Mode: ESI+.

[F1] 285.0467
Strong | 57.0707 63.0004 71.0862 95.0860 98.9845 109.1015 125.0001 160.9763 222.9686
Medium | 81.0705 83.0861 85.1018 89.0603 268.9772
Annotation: Small ions: 83.0861 C6H11+, 81.0705 C6H9+, 71.0862 C5H11+. Observed at 33.6 min.

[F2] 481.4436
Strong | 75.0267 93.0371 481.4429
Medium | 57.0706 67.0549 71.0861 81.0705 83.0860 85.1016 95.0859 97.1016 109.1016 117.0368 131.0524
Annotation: Small ions: 109.1016 C8H13+, 95.0859 C7H11+, 85.1016 C6H13+, 81.0705 C6H9+, 71.0861 C5H11+. Formula candidates: C31H61OS+, score 0.48. Observed at 33.6 min.

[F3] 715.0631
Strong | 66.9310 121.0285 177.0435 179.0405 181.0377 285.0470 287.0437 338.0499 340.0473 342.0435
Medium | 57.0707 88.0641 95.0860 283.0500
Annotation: Small ions: 95.0860 C7H11+. Observed at 33.8 min.

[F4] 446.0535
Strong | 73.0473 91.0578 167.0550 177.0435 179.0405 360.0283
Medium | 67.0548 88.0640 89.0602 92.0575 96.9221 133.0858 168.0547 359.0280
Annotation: Small ions: 133.0858 C6H13O3+, 89.0602 C4H9O2+, 67.0548 C5H7+. Observed at 33.9 min.

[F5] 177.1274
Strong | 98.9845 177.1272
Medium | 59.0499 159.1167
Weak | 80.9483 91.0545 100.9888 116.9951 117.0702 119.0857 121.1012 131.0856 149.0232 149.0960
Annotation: Mass differences fit H2O to 159.1167, C2H4 to 149.0960. Assigned ions: 159.1167 C12H15+, 59.0499 C3H7O+. Ion formula C12H17O+; adduct and structure open. Observed at 34.1 min.

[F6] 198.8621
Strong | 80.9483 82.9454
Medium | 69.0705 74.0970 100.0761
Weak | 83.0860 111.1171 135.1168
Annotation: No confident match or formula. Observed at 34.1 min.

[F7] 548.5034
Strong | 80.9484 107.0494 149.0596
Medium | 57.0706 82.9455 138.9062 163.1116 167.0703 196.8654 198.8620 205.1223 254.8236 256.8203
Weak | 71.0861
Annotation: Assigned ions: 167.0703 C9H11O3+, 149.0596 C9H9O2+, 107.0494 C7H7O+. Likely Irganox 1076, CCCCCCCCCCCCCCCCCCOC(=O)CCc1cc(C(C)(C)C)c(O)c(C(C)(C)C)c1 or a close isomer (C35H62O3, [M+NH4]+). Class: Fatty Acyls. (p = 0.79). Observed at 34.1 min.
Candidates for C35H62O3 [M+NH4]+, with the chance of each: Irganox 1076, CCCCCCCCCCCCCCCCCCOC(=O)CCc1cc(C(C)(C)C)c(O)c(C(C)(C)C)c1, p=79% | not listed, p=21%

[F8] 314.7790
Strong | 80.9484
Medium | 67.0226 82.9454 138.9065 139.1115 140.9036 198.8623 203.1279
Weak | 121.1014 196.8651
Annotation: Likely inorganic or metal-containing ion. A better scan would help confirm this. (p = 0.78). Observed at 34.1 min.

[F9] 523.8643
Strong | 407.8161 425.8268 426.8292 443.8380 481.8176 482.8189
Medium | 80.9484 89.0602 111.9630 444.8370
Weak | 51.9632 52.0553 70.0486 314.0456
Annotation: Likely inorganic or metal-containing ion. (p = 0.65). Observed at 34.2 min.

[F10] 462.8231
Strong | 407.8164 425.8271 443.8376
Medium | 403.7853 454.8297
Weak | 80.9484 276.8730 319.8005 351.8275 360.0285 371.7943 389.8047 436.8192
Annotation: Likely inorganic or metal-containing ion. (p = 0.65). Observed at 34.2 min.

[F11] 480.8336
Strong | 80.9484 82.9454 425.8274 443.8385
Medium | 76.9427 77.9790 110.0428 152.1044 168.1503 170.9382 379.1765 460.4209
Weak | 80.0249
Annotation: Likely inorganic or metal-containing ion. (p = 0.65). Observed at 34.2 min.

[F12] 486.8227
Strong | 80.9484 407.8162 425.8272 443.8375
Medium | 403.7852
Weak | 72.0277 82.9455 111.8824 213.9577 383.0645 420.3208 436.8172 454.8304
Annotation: Likely inorganic or metal-containing ion. (p = 0.65). Observed at 34.3 min.

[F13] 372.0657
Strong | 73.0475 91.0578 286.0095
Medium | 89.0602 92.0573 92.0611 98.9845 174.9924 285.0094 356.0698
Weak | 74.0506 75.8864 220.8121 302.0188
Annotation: Small ions: 89.0602 C4H9O2+. Formula candidates: C15H19NO6PS+, score 0.12. Observed at 34.4 min.

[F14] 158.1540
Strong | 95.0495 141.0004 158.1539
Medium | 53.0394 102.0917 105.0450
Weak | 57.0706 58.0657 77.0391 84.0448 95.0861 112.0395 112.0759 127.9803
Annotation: Mass differences fit C4H8 to 102.0917. Assigned ions: 102.0917 C5H12NO+, 57.0706 C4H9+, 53.0394 C4H5+. Likely formula C9H19NO ([M+H]+, ion C9H20NO+). Observed at 34.5 min.

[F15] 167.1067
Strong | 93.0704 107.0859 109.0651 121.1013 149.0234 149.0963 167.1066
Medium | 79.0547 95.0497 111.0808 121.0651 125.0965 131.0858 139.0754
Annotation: Mass differences fit H2O to 149.0963, C2H2O to 125.0965, CH2O2 to 121.1013, C2H4O2 to 107.0859. Fragments: 149.0963 C10H13O+, 121.1013 C9H13+, 109.0651 C7H9O+, 107.0859 C8H11+. Likely formula C10H14O2 ([M+H]+, ion C10H15O2+). (p = 0.74). Observed at 34.7 min.

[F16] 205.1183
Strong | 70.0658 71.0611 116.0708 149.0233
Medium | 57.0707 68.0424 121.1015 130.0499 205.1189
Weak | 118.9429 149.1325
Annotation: Assigned ions: 116.0708 C5H10NO2+, 71.0611 C3H7N2+, 70.0658 C4H8N+. Likely formula C8H16N2O4 ([M+H]+, ion C8H17N2O4+). Class: Carboxylic acids and derivatives. (p = 0.93). Observed at 34.7 min.

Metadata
Study organism: Bathymodiolus antarcticus|1684310
MS platform: Q Exactive
Preparation in this study: Gill filament tissue extracts analysed by UPLC-MS/MS on a Q Exactive.
Sample metadata: material: gill filament
Data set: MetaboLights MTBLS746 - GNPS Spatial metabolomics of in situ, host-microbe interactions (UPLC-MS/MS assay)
